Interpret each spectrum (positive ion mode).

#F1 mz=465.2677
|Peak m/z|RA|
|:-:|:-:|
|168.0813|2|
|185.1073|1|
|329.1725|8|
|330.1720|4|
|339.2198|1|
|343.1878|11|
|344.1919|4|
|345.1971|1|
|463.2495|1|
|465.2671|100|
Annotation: Fragments with one fitting formula: 168.0813 C12H10N+. Observed at 61 s.

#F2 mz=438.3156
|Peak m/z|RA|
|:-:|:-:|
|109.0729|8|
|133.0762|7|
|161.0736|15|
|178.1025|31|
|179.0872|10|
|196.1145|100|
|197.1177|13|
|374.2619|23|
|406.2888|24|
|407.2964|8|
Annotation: Neutral losses: CH4O to 406.2888. Fragments with one fitting formula: 133.0762 C8H9N2+. Observed at 67 s.

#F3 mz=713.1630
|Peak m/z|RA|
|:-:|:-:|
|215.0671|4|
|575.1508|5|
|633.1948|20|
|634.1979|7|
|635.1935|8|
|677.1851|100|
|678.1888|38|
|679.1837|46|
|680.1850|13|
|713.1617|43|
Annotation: Neutral losses: HCl to 677.1851, HPO3 to 633.1948. Observed at 86 s.

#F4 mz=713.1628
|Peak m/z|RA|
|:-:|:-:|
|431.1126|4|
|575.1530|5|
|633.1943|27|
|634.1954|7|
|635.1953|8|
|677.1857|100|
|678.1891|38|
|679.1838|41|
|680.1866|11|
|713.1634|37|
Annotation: Neutral losses: HCl to 677.1857, HPO3 to 633.1943. Observed at 89 s.

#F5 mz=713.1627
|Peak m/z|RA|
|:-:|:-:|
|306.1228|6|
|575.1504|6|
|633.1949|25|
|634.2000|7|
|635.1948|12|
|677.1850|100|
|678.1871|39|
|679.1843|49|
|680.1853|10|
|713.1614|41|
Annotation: Neutral losses: HCl to 677.1850, HPO3 to 633.1949. Observed at 95 s.

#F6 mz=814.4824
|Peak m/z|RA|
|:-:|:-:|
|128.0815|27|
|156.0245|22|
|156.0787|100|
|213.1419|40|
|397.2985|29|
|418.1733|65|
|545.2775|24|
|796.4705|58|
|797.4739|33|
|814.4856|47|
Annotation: Neutral losses: H2O to 796.4705. Fragments with one fitting formula: 128.0815 C5H10N3O+. Observed at 107 s.

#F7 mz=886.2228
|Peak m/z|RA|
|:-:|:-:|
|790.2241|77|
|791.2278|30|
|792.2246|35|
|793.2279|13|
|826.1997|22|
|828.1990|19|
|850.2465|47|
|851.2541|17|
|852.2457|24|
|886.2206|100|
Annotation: Neutral losses: HCl to 850.2465, C2H4O2 to 826.1997. Observed at 117 s.

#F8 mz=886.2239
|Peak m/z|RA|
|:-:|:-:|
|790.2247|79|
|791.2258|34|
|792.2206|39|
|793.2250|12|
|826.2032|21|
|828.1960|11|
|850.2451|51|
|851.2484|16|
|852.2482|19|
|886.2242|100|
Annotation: Neutral losses: HCl to 850.2451, C2H4O2 to 826.2032. Observed at 118 s.

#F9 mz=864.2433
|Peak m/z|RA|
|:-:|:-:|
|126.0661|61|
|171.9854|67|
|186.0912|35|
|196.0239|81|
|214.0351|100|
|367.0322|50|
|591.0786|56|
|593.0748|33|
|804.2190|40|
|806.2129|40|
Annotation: Neutral losses: C2H4O2 to 804.2190. Fragments with one fitting formula: 126.0661 C5H8N3O+. Observed at 118 s.

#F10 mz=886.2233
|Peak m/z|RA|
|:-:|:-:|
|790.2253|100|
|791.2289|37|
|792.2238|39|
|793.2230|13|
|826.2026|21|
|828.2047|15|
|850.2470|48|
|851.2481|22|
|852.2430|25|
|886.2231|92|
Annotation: Neutral losses: HCl to 850.2470, C2H4O2 to 826.2026. Observed at 121 s.

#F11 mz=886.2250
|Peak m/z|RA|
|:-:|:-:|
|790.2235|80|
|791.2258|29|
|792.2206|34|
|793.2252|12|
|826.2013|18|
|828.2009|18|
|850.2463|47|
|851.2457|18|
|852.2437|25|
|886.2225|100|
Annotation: Neutral losses: HCl to 850.2463, C2H4O2 to 826.2013. Observed at 123 s.

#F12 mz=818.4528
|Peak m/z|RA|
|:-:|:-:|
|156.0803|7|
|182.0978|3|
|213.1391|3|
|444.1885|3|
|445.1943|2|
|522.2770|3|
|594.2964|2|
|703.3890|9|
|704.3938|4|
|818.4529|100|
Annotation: Fragments with one fitting formula: 156.0803 C11H10N+. Observed at 160 s.

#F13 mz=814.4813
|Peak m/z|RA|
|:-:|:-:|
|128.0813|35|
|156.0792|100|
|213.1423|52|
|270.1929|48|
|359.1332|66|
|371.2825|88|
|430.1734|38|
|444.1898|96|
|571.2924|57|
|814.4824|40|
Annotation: Fragments with one fitting formula: 128.0813 C5H10N3O+. Observed at 165 s.

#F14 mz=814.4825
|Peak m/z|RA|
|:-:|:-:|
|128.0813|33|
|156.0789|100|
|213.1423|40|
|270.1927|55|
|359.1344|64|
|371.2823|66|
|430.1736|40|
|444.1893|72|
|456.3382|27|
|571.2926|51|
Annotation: Fragments with one fitting formula: 128.0813 C5H10N3O+. Observed at 166 s.

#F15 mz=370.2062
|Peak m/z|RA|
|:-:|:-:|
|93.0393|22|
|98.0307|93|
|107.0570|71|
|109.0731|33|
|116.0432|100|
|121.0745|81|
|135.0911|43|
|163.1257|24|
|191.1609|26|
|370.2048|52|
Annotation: Fragments with one fitting formula: 135.0911 C8H11N2+. Observed at 171 s.

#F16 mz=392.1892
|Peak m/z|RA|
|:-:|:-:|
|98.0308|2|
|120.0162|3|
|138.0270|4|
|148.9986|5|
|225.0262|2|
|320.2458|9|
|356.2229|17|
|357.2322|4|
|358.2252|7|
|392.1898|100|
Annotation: Unassigned. Observed at 173 s.

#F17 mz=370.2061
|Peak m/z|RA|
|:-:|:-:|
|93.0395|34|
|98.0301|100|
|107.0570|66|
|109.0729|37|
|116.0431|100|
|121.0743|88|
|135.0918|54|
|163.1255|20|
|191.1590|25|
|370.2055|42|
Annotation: Fragments with one fitting formula: 135.0918 C8H11N2+. Observed at 176 s.

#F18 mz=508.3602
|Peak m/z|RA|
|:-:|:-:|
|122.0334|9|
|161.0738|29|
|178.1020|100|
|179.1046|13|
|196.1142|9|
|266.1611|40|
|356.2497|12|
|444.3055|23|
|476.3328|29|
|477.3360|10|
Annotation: Neutral losses: CH4O to 476.3328. Observed at 197 s.

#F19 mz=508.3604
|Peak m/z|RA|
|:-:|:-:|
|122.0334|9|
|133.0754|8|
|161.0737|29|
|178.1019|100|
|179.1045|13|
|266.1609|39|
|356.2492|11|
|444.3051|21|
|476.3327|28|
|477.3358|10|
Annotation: Neutral losses: CH4O to 476.3327. Fragments with one fitting formula: 133.0754 C8H9N2+. Observed at 199 s.

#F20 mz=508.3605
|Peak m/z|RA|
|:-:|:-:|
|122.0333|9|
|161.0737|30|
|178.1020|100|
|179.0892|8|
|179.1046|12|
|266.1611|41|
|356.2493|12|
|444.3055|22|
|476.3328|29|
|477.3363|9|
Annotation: Neutral losses: CH4O to 476.3328. Observed at 200 s.

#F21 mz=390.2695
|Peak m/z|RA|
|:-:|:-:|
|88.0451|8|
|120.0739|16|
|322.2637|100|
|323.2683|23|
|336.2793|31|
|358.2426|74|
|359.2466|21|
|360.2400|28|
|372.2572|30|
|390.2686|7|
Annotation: Neutral losses: H2O to 372.2572, CH4O to 358.2426. Observed at 210 s.

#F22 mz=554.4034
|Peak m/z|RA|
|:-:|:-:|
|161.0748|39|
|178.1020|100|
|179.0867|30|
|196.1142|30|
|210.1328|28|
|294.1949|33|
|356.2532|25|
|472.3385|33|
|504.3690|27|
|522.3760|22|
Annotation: Neutral losses: CH4O to 522.3760. Observed at 217 s.

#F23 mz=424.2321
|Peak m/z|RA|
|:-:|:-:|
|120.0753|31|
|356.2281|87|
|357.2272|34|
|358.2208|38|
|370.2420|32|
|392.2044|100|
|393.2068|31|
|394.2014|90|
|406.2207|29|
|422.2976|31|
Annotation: Neutral losses: H2O to 406.2207, CH4O to 392.2044. Observed at 218 s.

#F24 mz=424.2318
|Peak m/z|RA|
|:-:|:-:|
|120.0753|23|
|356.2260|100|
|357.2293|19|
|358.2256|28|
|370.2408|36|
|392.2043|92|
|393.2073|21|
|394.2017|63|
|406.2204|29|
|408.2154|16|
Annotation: Neutral losses: H2O to 406.2204, CH4O to 392.2043. Observed at 223 s.

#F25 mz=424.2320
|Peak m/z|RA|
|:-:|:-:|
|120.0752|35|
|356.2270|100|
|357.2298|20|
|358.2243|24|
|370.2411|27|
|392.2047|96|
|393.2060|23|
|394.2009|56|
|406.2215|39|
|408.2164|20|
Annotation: Neutral losses: H2O to 406.2215, CH4O to 392.2047. Observed at 225 s.

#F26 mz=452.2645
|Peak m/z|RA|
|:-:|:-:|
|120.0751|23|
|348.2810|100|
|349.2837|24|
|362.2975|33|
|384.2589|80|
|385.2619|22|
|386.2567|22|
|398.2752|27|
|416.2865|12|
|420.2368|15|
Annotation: Neutral losses: CH4O to 420.2368, HCl to 416.2865. Observed at 226 s.

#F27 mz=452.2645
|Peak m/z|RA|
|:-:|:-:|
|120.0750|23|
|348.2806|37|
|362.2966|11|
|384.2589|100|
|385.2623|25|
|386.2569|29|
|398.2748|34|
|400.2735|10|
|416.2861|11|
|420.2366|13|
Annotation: Neutral losses: CH4O to 420.2366, HCl to 416.2861. Observed at 229 s.

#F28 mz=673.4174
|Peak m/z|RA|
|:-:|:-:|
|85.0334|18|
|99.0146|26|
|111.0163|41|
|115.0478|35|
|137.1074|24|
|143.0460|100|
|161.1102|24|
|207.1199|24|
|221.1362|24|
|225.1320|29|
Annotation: Fragments with one fitting formula: 137.1074 C8H13N2+. Observed at 242 s.

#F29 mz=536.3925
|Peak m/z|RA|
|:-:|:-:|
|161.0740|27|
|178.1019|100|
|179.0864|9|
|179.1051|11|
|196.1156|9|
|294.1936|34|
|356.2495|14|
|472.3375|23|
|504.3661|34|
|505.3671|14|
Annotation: Neutral losses: CH4O to 504.3661. Observed at 244 s.

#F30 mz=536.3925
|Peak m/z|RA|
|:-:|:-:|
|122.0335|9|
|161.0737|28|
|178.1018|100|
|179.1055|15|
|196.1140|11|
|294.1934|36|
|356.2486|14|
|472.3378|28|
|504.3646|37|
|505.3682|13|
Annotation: Neutral losses: CH4O to 504.3646. Observed at 246 s.

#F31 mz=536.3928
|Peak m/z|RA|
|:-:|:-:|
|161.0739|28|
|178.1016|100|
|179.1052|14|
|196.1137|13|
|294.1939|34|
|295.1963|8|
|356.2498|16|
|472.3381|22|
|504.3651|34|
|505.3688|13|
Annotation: Neutral losses: CH4O to 504.3651. Observed at 250 s.

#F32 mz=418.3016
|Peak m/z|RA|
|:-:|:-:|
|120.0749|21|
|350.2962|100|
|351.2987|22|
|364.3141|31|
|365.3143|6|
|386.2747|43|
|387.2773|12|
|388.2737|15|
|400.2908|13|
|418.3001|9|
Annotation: Neutral losses: H2O to 400.2908, CH4O to 386.2747. Observed at 254 s.

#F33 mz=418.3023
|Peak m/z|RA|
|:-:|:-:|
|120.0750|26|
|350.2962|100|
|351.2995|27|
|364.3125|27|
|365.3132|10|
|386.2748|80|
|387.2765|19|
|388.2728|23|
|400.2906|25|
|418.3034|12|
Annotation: Neutral losses: H2O to 400.2906, CH4O to 386.2748. Observed at 255 s.

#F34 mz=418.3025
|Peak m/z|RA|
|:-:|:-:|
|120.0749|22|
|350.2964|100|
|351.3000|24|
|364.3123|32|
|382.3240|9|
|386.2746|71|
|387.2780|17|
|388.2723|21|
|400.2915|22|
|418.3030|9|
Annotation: Neutral losses: H2O to 400.2915, CH4O to 386.2746. Observed at 257 s.

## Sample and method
Species: Moorena bouillonii
MS platform: impact HD
Latitude and longitude as deposited: 13.45 N, 144.66 E
Material: cyanobacterial biomass
Shrimp association: shrimp
Extract: dichloromethane-methanol (2:1)
Setting: Guam
Data set: Moorena bouillonii extracts
Repository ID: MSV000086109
